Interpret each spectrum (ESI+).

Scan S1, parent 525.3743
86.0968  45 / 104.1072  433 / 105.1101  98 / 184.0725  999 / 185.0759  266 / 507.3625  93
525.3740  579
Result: The ion is C26H55NO7P+. Likely class: Glycerophospholipids. What was isolated is the M+1 isotope of that ion. Confidence 0.97. Elutes at 510 s.

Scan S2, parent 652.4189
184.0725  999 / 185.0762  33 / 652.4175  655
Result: Best ion formula, uncertain: C32H63NO10P+. A better scan would help confirm this. Confidence 0.70. Elutes at 516 s.
Peak assignments: 652.4175: precursor | 184.0725: C5H15NO4P+

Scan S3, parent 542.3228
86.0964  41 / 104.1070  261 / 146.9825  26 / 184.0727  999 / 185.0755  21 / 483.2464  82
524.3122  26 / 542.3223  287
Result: Likely the lipid LPC 20:5 (C28H48NO7P, [M+H]+). Confidence 0.82. Elutes at 523 s.
Peak assignments: 542.3223: precursor | 483.2464: C25H40O7P+ (C3H9N lost) | 184.0727: C5H15NO4P+ | 104.1070: C5H14NO+ | 86.0964: C5H12N+

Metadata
Source: Homo sapiens
MS platform: 6545 Q-TOF LC/MS
Dataset: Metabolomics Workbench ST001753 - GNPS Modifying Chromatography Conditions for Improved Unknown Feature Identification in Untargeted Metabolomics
Tags: GNPS
